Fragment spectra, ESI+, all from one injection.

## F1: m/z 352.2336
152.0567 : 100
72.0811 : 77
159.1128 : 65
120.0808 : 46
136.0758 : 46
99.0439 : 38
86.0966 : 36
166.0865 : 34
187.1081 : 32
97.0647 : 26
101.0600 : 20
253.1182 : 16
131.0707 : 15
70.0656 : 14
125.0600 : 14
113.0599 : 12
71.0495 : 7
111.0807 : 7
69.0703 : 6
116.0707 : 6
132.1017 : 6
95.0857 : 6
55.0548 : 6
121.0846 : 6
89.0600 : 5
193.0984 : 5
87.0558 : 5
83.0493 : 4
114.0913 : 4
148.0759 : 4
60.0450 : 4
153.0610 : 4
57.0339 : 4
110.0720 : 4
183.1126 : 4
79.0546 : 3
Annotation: Ion formula probably C16H34NO7+. A better scan would help confirm this. RT 1.8 min.
Annotated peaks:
166.0865: C9H12NO2+
131.0707: C6H11O3+
125.0600: C7H9O2+
113.0599: C6H9O2+
111.0807: C7H11O+
101.0600: C5H9O2+
99.0439: C5H7O2+
97.0647: C6H9O+
95.0857: C7H11+
89.0600: C4H9O2+
83.0493: C5H7O+
71.0495: C4H7O+
69.0703: C5H9+
55.0548: C4H7+

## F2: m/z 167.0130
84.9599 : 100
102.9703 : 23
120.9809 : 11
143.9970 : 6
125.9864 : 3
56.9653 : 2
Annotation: Likely inorganic or metal-containing ion. RT 1.9 min.

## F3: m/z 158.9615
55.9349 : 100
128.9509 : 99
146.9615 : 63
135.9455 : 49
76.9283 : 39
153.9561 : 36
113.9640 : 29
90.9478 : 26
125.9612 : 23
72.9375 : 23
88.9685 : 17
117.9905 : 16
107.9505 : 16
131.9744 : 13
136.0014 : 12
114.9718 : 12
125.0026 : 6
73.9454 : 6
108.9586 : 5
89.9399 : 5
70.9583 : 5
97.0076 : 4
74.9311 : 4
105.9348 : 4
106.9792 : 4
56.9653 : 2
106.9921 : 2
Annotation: Likely inorganic or metal-containing ion. RT 1.9 min.

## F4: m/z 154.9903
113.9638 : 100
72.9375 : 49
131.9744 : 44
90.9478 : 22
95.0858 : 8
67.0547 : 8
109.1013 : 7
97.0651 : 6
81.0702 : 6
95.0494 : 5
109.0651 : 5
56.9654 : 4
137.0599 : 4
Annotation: Likely inorganic or metal-containing ion. RT 1.9 min.

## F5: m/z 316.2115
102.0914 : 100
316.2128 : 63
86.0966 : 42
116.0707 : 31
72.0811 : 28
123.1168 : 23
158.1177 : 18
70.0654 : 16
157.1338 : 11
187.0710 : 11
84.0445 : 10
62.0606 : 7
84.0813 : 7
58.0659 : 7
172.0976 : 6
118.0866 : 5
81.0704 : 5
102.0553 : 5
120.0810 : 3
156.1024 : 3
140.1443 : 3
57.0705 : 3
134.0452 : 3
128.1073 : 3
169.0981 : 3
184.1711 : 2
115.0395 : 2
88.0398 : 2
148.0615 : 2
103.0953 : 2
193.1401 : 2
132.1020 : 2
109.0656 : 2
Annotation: C16H30NO5+; most likely C16H29NO5 as [M+H]+. No structure assigned. Class: Fatty Acyls. A better scan would help confirm this. RT 1.9 min.
Ranked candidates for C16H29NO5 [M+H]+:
COC(=O)CCC(=O)OCCN1C(C)(C)CC(O)CC1(C)C 45%
C=C(CC(=O)OC)OOCCN1C(C)(C)CC(O)CC1(C)C 5%
other 50%
Annotated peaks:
316.2128: C16H30NO5+ (precursor)
172.0976: C8H14NO3+
158.1177: C8H16NO2+
123.1168: C9H15+
118.0866: C5H12NO2+
116.0707: C5H10NO2+
102.0914: C5H12NO+
102.0553: C4H8NO2+
86.0966: C5H12N+
84.0813: C5H10N+
84.0445: C4H6NO+
81.0704: C6H9+
72.0811: C4H10N+
70.0654: C4H8N+
62.0606: C2H8NO+
58.0659: C3H8N+

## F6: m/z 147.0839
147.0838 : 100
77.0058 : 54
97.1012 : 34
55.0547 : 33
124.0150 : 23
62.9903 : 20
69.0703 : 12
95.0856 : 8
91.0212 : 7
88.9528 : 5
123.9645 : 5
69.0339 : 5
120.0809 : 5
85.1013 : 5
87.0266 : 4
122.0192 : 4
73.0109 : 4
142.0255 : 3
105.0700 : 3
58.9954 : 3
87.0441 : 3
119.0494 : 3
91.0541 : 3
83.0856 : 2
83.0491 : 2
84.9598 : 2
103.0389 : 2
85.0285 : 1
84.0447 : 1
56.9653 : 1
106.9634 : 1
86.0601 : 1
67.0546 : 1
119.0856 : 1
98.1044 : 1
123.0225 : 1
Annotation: C7H15OS+; most likely C7H14OS as [M+H]+. No structure assigned. RT 1.9 min.
Annotated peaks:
147.0838: C7H15OS+ (precursor)
97.1012: C7H13+
95.0856: C7H11+
91.0212: C3H7OS+
87.0266: C4H7S+
85.1013: C6H13+
83.0856: C6H11+
83.0491: C5H7O+
77.0058: C2H5OS+
73.0109: C3H5S+
69.0703: C5H9+
69.0339: C4H5O+
62.9903: CH3OS+
58.9954: C2H3S+
55.0547: C4H7+

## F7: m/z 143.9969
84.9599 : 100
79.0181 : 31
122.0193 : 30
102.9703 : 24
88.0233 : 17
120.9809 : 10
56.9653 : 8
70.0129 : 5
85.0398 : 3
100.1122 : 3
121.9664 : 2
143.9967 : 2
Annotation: Likely inorganic or metal-containing ion. A better scan would help confirm this. RT 1.9 min.

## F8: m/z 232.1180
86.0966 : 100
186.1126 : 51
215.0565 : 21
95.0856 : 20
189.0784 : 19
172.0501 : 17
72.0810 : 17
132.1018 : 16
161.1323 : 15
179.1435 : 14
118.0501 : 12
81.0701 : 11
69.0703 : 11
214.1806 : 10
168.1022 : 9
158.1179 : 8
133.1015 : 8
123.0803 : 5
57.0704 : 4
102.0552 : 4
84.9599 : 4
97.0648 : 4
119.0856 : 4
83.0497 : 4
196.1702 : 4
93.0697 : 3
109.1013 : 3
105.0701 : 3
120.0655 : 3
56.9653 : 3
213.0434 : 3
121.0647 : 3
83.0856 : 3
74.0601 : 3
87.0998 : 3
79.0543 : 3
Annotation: C10H18NO5+; most likely C10H17NO5 as [M+H]+. No structure assigned. Class: Carboxylic acids and derivatives. RT 2.0 min.
Annotated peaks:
186.1126: C9H16NO3+
168.1022: C9H14NO2+
158.1179: C8H16NO2+
132.1018: C6H14NO2+
123.0803: C8H11O+
118.0501: C4H8NO3+
102.0552: C4H8NO2+
95.0856: C7H11+
86.0966: C5H12N+
81.0701: C6H9+
72.0810: C4H10N+
69.0703: C5H9+
57.0704: C4H9+

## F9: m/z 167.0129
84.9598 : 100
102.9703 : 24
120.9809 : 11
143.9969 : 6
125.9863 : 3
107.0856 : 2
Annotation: Likely inorganic or metal-containing ion. RT 2.0 min.

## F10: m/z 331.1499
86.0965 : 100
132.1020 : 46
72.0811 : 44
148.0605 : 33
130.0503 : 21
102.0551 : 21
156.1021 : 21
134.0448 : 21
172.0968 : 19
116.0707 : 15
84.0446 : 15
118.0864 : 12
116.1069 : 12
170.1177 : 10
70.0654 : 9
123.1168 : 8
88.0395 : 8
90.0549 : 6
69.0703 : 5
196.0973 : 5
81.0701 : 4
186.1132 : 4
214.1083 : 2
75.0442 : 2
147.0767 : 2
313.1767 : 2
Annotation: C14H23N2O7+; most likely C14H22N2O7 as [M+H]+. No structure assigned. Class: Carboxylic acids and derivatives. RT 2.0 min.
Annotated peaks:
196.0973: C10H14NO3+
186.1132: C9H16NO3+
172.0968: C8H14NO3+
170.1177: C9H16NO2+
156.1021: C8H14NO2+
148.0605: C5H10NO4+
134.0448: C4H8NO4+
132.1020: C6H14NO2+
130.0503: C5H8NO3+
123.1168: C9H15+
118.0864: C5H12NO2+
116.1069: C6H14NO+
116.0707: C5H10NO2+
102.0551: C4H8NO2+
90.0549: C3H8NO2+
88.0395: C3H6NO2+
86.0965: C5H12N+
84.0446: C4H6NO+
81.0701: C6H9+
72.0811: C4H10N+
70.0654: C4H8N+
69.0703: C5H9+

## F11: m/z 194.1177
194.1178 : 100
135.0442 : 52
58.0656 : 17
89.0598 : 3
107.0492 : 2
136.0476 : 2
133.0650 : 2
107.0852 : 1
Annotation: C11H16NO2+; most likely C11H16NO2 as [M]+. No structure assigned. RT 2.1 min.
Ranked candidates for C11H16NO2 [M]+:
(4-carboxyphenyl)methyl-trimethylazanium, C[N+](C)(C)Cc1ccc(C(=O)O)cc1 57%
(3-carboxyphenyl)methyl-trimethylazanium, C[N+](C)(C)Cc1cccc(C(=O)O)c1 6%
other 37%
Annotated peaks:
194.1178: C11H16NO2+ (precursor)
135.0442: C8H7O2+
107.0492: C7H7O+
58.0656: C3H8N+

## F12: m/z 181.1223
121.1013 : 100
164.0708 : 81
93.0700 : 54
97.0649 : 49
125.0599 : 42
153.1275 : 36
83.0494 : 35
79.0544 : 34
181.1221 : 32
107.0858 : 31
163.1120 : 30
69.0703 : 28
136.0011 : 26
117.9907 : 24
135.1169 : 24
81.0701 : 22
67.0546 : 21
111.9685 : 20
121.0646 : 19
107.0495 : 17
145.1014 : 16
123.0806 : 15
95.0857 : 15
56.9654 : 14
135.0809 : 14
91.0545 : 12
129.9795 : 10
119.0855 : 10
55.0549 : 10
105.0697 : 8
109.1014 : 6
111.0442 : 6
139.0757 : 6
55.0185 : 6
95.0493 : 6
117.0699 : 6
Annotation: C11H17O2+; most likely C11H16O2 as [M+H]+. No structure assigned. RT 2.1 min.
Ranked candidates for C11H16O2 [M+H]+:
4-(4-methylpent-3-enyl)-2,3-dihydropyran-6-one, CC(C)=CCCC1=CC(=O)OCC1 7%
3-oxo-2-[(Z)-pent-2-enyl]cyclopentane-1-carbaldehyde, CCC=CCC1C(=O)CCC1C=O 5%
Dihydroactinidiolide, CC1(C)CCCC2(C)OC(=O)C=C12 5%
other 83%
Annotated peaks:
181.1221: C11H17O2+ (precursor)
163.1120: C11H15O+
153.1275: C10H17O+
145.1014: C11H13+
139.0757: C8H11O2+
135.1169: C10H15+
135.0809: C9H11O+
125.0599: C7H9O2+
123.0806: C8H11O+
121.1013: C9H13+
121.0646: C8H9O+
119.0855: C9H11+
117.0699: C9H9+
111.0442: C6H7O2+
109.1014: C8H13+
107.0858: C8H11+
107.0495: C7H7O+
105.0697: C8H9+
97.0649: C6H9O+
95.0857: C7H11+
95.0493: C6H7O+
93.0700: C7H9+
91.0545: C7H7+
83.0494: C5H7O+
81.0701: C6H9+
79.0544: C6H7+
69.0703: C5H9+
67.0546: C5H7+
55.0549: C4H7+
55.0185: C3H3O+

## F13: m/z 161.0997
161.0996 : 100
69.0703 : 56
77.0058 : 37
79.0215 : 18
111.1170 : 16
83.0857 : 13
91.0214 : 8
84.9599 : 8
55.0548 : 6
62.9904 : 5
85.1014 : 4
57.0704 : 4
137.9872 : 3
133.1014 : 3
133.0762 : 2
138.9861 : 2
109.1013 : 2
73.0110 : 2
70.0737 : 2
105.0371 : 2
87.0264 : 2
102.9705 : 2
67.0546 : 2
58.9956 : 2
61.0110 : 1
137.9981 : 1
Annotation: C8H17OS+; most likely C8H16OS as [M+H]+. No structure assigned. RT 2.2 min.
Ranked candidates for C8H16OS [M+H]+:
1-sulfinyloctane, CCCCCCCC=S=O 22%
3-butyl-1-oxido-2,3,4,5-tetrahydrothiophen-1-ium, CCCCC1CC[S+]([O-])C1 4%
2,4,6-trimethylthiane 1-oxide, CC1CC(C)S(=O)C(C)C1 4%
other 70%
Annotated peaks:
161.0996: C8H17OS+ (precursor)
111.1170: C8H15+
91.0214: C3H7OS+
85.1014: C6H13+
83.0857: C6H11+
79.0215: C2H7OS+
77.0058: C2H5OS+
69.0703: C5H9+
62.9904: CH3OS+
57.0704: C4H9+
55.0548: C4H7+

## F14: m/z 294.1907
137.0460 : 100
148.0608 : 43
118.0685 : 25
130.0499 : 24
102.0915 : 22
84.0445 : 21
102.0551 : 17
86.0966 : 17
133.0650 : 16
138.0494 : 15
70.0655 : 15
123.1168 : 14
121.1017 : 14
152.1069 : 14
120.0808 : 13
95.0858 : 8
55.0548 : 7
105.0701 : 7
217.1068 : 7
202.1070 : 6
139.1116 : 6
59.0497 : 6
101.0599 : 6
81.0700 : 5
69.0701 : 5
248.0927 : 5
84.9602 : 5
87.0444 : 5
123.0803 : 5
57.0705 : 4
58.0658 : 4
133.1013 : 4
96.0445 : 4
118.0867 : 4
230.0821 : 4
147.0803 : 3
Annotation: Ion formula probably C13H28NO6+. A better scan would help confirm this. RT 2.2 min.
Annotated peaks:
217.1068: C10H17O5+
152.1069: C9H14NO+
139.1116: C9H15O+
133.1013: C10H13+
133.0650: C9H9O+
123.1168: C9H15+
123.0803: C8H11O+
121.1017: C9H13+
105.0701: C8H9+
101.0599: C5H9O2+
95.0858: C7H11+
87.0444: C4H7O2+
81.0700: C6H9+
69.0701: C5H9+
59.0497: C3H7O+
57.0705: C4H9+
55.0548: C4H7+

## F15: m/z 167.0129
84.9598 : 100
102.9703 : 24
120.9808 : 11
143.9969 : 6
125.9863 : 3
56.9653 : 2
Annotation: Likely inorganic or metal-containing ion. RT 2.4 min.

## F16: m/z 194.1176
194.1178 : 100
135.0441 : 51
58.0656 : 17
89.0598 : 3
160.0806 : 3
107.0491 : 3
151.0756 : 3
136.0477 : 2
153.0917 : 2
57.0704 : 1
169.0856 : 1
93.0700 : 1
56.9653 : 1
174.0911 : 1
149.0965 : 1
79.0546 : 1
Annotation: C11H16NO2+; most likely C11H16NO2 as [M]+. No structure assigned. RT 2.5 min.
Ranked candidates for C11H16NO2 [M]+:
(4-carboxyphenyl)methyl-trimethylazanium, C[N+](C)(C)Cc1ccc(C(=O)O)cc1 57%
(3-carboxyphenyl)methyl-trimethylazanium, C[N+](C)(C)Cc1cccc(C(=O)O)c1 6%
other 37%
Annotated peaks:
194.1178: C11H16NO2+ (precursor)
151.0756: C9H11O2+
135.0441: C8H7O2+
107.0491: C7H7O+
58.0656: C3H8N+

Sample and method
Source given for the study: environmental samples
Instrument: Q Exactive
Preparation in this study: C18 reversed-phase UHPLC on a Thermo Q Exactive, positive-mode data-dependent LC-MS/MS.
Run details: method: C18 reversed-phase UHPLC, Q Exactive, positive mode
Dataset: EMP 500 Metabolomics
Repository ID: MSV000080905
